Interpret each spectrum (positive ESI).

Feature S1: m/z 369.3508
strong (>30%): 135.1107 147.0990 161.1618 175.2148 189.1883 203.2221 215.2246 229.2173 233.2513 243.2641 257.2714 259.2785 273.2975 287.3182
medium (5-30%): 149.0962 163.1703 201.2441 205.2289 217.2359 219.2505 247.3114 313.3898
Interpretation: The ion is C27H45+. This scan alone may not settle the call. Much of the strong signal is not assigned to this ion. Eluted at 4293 s.

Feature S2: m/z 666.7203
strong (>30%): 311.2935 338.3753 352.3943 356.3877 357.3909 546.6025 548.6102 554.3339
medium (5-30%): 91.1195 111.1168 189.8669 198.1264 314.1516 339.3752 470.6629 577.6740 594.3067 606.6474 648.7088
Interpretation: Neutral losses: H2O to 648.7088. By mass alone: 111.1168 C8H15+. Eluted at 4300 s.

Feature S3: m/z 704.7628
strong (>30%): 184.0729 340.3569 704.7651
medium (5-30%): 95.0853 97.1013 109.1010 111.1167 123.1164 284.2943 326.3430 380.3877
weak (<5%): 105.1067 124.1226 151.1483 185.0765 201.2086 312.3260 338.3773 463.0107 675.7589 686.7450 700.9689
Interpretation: By mass alone: 123.1164 C9H15+, 111.1167 C8H15+, 109.1010 C8H13+, 97.1013 C7H13+, 95.0853 C7H11+. Eluted at 4303 s.

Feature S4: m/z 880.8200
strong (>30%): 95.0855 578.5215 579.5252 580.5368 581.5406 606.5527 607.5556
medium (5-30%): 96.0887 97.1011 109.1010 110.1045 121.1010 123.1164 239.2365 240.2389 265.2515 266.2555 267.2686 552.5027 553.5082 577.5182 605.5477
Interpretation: By mass alone: 123.1164 C9H15+, 121.1010 C9H13+, 109.1010 C8H13+, 97.1011 C7H13+, 95.0855 C7H11+. Eluted at 4306 s.

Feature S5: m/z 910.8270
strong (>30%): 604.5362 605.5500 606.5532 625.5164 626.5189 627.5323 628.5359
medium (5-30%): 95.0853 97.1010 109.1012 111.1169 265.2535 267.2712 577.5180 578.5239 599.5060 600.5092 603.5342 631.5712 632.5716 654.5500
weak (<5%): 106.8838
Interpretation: Ion formula probably C59H108NO5+. This scan alone may not settle the call. Eluted at 4306 s.

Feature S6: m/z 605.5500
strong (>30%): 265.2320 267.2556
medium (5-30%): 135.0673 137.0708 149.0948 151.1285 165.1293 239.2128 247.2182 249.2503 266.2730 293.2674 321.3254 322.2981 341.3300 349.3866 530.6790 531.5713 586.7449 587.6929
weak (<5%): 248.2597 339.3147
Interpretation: The ion is C39H73O4+. This scan alone may not settle the call. Eluted at 4307 s.

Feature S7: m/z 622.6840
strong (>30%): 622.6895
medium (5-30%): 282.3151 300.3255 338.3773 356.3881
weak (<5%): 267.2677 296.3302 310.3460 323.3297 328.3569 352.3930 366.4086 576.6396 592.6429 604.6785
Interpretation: Ranked ion formulas (unconfirmed): C42H88NO+, score 0.87. Assuming C42H88NO+: main product ions: 366.4086 C25H52N+, 356.3881 C23H50NO+, 352.3930 C24H50N+, 338.3773 C23H48N+, 328.3569 C21H46NO+, 323.3297 C22H43O+, 310.3460 C21H44N+, 300.3255 C19H42NO+, 296.3302 C20H42N+, 282.3151 C19H40N+, 267.2677 C18H35O+. Eluted at 4307 s.

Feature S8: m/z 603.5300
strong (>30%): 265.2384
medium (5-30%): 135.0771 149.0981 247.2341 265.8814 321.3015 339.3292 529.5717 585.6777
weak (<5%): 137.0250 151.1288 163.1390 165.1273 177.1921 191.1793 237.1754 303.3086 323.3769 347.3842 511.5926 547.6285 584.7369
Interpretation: The ion is C39H71O4+. This scan alone may not settle the call. Much of the strong signal is not assigned to this ion. Eluted at 4310 s.

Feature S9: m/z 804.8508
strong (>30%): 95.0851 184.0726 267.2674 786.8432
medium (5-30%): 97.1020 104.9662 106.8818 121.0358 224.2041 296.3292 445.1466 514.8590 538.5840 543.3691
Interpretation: Neutral losses: H2O to 786.8432. By mass alone: 95.0851 C7H11+. Eluted at 4311 s.

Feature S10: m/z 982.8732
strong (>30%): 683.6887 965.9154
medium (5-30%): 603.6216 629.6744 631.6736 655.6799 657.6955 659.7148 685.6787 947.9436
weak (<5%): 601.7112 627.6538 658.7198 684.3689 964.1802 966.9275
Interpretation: The ion is C63H116NO6+. This scan alone may not settle the call. Eluted at 4319 s.

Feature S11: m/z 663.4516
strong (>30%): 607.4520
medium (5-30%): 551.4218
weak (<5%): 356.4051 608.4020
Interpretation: The ion is C42H64O4P+. This scan alone may not settle the call. Eluted at 4319 s.

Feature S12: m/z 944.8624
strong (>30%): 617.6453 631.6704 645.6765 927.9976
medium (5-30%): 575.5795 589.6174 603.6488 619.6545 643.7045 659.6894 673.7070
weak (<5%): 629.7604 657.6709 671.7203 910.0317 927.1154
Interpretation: Ion formula probably C60H114NO6+. Likely class: Glycerolipids. Estimated probability 0.83. Eluted at 4327 s.

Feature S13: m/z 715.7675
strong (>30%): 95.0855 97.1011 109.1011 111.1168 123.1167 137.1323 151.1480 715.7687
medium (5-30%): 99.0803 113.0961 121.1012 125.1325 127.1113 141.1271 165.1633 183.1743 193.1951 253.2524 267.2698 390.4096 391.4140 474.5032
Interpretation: Ranked ion formulas (unconfirmed): C50H99O+, score 0.74. If right, neutral C50H98O, [M+H]+. Assuming C50H99O+: assigned ions: 253.2524 C17H33O+, 193.1951 C14H25+, 183.1743 C12H23O+, 165.1633 C12H21+, 151.1480 C11H19+, 141.1271 C9H17O+, 137.1323 C10H17+, 127.1113 C8H15O+, 125.1325 C9H17+, 123.1167 C9H15+, 121.1012 C9H13+, 113.0961 C7H13O+, 111.1168 C8H15+, 109.1011 C8H13+, 99.0803 C6H11O+, 97.1011 C7H13+, 95.0855 C7H11+. Eluted at 4331 s.

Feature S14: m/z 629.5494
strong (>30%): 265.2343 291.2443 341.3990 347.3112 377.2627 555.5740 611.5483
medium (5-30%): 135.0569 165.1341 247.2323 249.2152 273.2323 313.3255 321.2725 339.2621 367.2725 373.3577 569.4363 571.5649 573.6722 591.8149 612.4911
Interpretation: The ion is C41H73O4+. This scan alone may not settle the call. Eluted at 4333 s.

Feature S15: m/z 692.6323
strong (>30%): 356.3889 [C23H50NO+] 369.3512 [C27H45+]
medium (5-30%): 95.0100 97.1017 [C7H13+] 109.1010 [C8H13+] 111.1168 [C8H15+] 147.1161 [C11H15+] 161.1323 [C12H17+] 184.0726 206.1395 256.3139 333.7903 335.6751 338.3785 [C23H48N+] 360.1207 380.4232 [C26H54N+] 423.3292 450.7130 571.7286 646.7170 654.8125 674.7411
Interpretation: Ion formula probably C47H82NO2+. Estimated probability 0.88. Eluted at 4335 s.

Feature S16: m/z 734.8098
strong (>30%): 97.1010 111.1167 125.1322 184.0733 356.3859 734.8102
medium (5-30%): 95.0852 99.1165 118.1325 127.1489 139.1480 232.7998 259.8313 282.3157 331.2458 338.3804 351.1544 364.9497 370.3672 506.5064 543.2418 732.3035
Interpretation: By mass alone: 139.1480 C10H19+, 125.1322 C9H17+, 111.1167 C8H15+, 99.1165 C7H15+, 97.1010 C7H13+, 95.0852 C7H11+. Eluted at 4337 s.

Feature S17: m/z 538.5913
strong (>30%): 338.3774 [C23H48N+]
medium (5-30%): 300.3257 [C19H42NO+] 408.4558 [C28H58N+ (C8H18O lost)] 450.5030 [C31H64N+ (C5H12O lost)]
weak (<5%): 254.2839 282.3153 [C19H40N+] 328.3568 410.4718 419.8531 426.4670 478.8658 492.5503
Interpretation: Likely formula C36H75NO ([M+H]+, ion C36H76NO+). Estimated probability 0.86. Eluted at 4344 s.

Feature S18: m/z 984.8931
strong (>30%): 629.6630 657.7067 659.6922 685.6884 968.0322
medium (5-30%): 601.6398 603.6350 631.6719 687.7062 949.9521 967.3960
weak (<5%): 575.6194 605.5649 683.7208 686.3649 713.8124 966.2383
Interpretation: The ion is C63H118NO6+. Eluted at 4347 s.

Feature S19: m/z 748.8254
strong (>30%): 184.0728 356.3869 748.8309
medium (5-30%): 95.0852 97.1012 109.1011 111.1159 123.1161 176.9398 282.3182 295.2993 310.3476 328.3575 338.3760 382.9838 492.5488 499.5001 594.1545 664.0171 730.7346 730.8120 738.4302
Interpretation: By mass alone: 123.1161 C9H15+, 111.1159 C8H15+, 109.1011 C8H13+, 97.1012 C7H13+, 95.0852 C7H11+. Eluted at 4347 s.

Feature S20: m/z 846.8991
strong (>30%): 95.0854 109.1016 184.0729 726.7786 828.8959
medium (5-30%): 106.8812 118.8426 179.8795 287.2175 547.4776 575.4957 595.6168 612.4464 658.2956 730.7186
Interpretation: By mass alone: 109.1016 C8H13+, 95.0854 C7H11+. Eluted at 4348 s.

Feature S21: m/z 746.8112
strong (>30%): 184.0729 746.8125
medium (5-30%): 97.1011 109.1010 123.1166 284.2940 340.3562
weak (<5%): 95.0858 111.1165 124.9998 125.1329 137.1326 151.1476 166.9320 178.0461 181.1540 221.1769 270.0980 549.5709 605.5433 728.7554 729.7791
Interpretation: By mass alone: 151.1476 C11H19+, 123.1166 C9H15+, 111.1165 C8H15+, 109.1010 C8H13+, 97.1011 C7H13+, 95.0858 C7H11+. Eluted at 4351 s.

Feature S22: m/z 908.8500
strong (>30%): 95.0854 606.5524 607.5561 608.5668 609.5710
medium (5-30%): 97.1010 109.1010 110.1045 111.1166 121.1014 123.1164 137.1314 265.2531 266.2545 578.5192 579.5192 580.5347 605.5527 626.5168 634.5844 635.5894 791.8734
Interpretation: By mass alone: 123.1164 C9H15+, 121.1014 C9H13+, 111.1166 C8H15+, 109.1010 C8H13+, 97.1010 C7H13+, 95.0854 C7H11+. Eluted at 4352 s.

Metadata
Source: Homo sapiens
Instrument: LTQ Orbitrap Velos
Method: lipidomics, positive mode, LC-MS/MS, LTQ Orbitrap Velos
Extract: MPLEx chloroform/methanol, lipid phase
Time: 48 h
Material: primary human airway epithelial cells
Treatment: mock infection
Project: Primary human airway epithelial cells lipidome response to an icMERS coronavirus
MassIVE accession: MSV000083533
